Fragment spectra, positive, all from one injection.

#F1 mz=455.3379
strong (>30%): 313.2757 [C19H37O3+ (C5H11NaO3 lost)] 314.2812 455.3333 [C24H48NaO6+ (precursor)]
medium (5-30%): 83.0862 [C6H11+] 89.0603 98.9837 137.1001 142.9379 143.0014 155.9114 160.9304 164.9193 173.0255 191.0838 216.0528 219.0394 222.9724 237.1884 249.9446 257.2516 272.8721 276.1382 292.2375 314.2144 315.2848 348.9669 351.1536 364.2503 383.1174 394.9235 402.7513 417.0229 436.2861 438.2882 439.2159 453.2890
ID: Best ion formula, uncertain: C24H48NaO6+. A better scan would help confirm this. Eluted at 386 s.

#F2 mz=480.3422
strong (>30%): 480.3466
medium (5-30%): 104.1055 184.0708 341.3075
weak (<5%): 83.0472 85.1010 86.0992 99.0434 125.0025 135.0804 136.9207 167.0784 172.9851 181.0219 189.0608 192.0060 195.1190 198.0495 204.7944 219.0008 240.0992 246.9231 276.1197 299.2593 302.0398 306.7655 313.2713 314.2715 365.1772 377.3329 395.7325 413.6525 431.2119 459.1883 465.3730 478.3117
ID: Tentatively the lipid LPC O-16:1 (C24H50NO6P, [M+H]+). Eluted at 390 s.

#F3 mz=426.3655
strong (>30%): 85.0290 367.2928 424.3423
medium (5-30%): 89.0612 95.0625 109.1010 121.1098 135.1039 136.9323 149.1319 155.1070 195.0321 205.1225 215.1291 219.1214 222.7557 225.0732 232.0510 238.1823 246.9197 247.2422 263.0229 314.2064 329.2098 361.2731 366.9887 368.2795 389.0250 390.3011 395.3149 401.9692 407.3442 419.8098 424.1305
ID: Neutral losses: C3H9N to 367.2928. Low-mass fragments fit 89.0612 C4H9O2+, 85.0290 C4H5O2+. Formula: undetermined. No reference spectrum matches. Eluted at 388 s.

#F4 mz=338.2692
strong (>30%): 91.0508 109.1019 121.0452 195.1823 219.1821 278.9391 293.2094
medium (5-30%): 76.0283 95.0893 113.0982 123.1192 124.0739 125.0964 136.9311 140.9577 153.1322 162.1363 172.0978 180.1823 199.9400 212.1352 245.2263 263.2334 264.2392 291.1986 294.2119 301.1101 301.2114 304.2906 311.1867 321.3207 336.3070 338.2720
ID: Best ion formula, uncertain: C20H36NO3+. Eluted at 387 s.

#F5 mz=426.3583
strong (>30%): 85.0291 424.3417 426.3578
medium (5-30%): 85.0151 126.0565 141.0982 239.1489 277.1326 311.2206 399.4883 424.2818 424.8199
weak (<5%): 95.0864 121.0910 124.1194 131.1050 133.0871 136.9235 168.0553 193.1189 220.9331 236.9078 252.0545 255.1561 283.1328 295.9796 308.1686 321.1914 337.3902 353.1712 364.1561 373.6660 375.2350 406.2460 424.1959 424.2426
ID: Best ion formula, uncertain: C25H48NO4+. A better scan would help confirm this. Eluted at 383 s.

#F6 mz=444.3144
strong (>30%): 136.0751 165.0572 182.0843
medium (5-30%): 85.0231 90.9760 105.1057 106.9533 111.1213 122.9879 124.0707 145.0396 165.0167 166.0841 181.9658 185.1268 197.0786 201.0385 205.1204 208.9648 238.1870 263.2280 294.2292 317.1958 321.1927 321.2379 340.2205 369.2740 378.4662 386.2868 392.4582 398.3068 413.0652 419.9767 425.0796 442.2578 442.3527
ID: The ion is C27H42NO4+. A better scan would help confirm this. Eluted at 388 s.

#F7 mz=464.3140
strong (>30%): 464.3162 [C23H47NO6P+ (precursor)]
medium (5-30%): 155.0099 [C3H8O5P+] 292.2969 [C20H38N+ (C3H9O6P lost)] 310.3075 [C20H40NO+ (C3H7O5P lost)] 327.2859 [C20H39O3+ (C3H8NO3P lost)] 391.2781 446.3033 [C23H45NO5P+ (H2O lost)]
weak (<5%): 93.0690 [C7H9+] 97.1014 [C7H13+] 99.9882 109.1001 [C8H13+] 123.1182 [C9H15+] 130.0827 132.0080 133.1041 136.0172 189.1642 [C14H21+] 198.0585 201.1427 215.8922 228.9713 234.0546 288.2763 293.3051 295.1921 295.3036 315.2987 325.2797 339.3029 342.1585 356.9599 372.2628 [C20H39NO3P+ (C3H8O3 lost)] 385.1005 405.1658 440.0152 457.2181
ID: Tentatively the lipid LPE O-18:2 (C23H46NO6P, [M+H]+). A better scan would help confirm this. Eluted at 384 s.

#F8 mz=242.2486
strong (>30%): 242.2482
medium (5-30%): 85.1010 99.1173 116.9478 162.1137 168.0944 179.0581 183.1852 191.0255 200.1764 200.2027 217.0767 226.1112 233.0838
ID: Best ion formula, uncertain: C15H32NO+. A better scan would help confirm this. Eluted at 388 s.

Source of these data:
Species: Homo sapiens
MS platform: impact
Preparation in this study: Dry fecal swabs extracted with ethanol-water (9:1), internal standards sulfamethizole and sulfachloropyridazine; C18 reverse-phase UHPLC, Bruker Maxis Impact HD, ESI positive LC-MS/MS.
Extract: ethanol-water (9:1)
Method: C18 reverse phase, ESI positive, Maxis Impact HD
Material: feces
Time: day 0
Clinical group: healthy
Project: Malawi Legume Study
